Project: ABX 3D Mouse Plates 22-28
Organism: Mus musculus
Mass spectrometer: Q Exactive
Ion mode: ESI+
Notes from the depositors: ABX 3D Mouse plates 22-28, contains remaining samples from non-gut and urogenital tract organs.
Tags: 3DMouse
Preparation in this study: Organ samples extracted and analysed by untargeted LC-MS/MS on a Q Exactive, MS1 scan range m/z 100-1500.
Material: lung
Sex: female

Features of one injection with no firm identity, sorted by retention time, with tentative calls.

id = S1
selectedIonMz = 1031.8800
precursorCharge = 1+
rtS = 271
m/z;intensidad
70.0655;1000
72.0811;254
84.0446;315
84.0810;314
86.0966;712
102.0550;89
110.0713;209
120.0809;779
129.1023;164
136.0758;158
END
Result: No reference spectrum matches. No confident formula. Low-mass fragments fit 136.0758 C8H10NO+, 129.1023 C6H13N2O+, 120.0809 C8H10N+, 110.0713 C5H8N3+, 102.0550 C4H8NO2+, 86.0966 C5H12N+, 84.0810 C5H10N+, 84.0446 C4H6NO+, 72.0811 C4H10N+, 70.0655 C4H8N+. Possible markers: 136.0758 (tyrosine immonium), 120.0809 (phenylalanine immonium), 110.0713 (histidine immonium).

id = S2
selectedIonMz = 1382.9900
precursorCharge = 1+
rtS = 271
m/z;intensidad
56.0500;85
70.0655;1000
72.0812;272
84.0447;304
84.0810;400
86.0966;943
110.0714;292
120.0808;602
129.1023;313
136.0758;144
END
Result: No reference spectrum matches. No confident formula. Low-mass fragments fit 136.0758 C8H10NO+, 129.1023 C6H13N2O+, 120.0808 C8H10N+, 110.0714 C5H8N3+, 86.0966 C5H12N+, 84.0810 C5H10N+, 84.0447 C4H6NO+, 72.0812 C4H10N+, 70.0655 C4H8N+, 56.0500 C3H6N+. Possible markers: 120.0808 (phenylalanine immonium), 110.0714 (histidine immonium), 86.0966 (leucine or isoleucine immonium).

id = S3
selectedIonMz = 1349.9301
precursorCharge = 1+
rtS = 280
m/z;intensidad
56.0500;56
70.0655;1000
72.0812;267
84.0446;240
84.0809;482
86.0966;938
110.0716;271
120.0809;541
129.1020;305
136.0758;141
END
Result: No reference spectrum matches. No confident formula. Low-mass fragments fit 136.0758 C8H10NO+, 120.0809 C8H10N+, 86.0966 C5H12N+, 84.0809 C5H10N+, 84.0446 C4H6NO+, 72.0812 C4H10N+, 70.0655 C4H8N+, 56.0500 C3H6N+. Possible markers: 120.0809 (phenylalanine immonium), 86.0966 (leucine or isoleucine immonium), 84.0809 (lysine or pipecolate immonium).

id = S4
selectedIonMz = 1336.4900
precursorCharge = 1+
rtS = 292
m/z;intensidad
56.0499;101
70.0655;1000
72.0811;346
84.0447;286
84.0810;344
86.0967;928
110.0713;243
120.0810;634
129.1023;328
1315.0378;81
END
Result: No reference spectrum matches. No confident formula. Low-mass fragments fit 129.1023 C6H13N2O+, 120.0810 C8H10N+, 110.0713 C5H8N3+, 86.0967 C5H12N+, 84.0810 C5H10N+, 84.0447 C4H6NO+, 72.0811 C4H10N+, 70.0655 C4H8N+, 56.0499 C3H6N+. Possible markers: 120.0810 (phenylalanine immonium), 110.0713 (histidine immonium), 86.0967 (leucine or isoleucine immonium).

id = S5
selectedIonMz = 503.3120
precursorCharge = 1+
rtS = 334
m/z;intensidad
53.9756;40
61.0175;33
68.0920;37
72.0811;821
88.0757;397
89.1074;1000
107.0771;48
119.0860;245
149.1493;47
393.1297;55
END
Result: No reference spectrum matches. Tentative formulas, best first: C28H43N2O6+ (score 0.62, explains 71%). Under C28H43N2O6+: fragment formulas: 119.0860 C9H11+, 89.1074 C4H13N2+, 88.0757 C4H10NO+, 72.0811 C4H10N+.
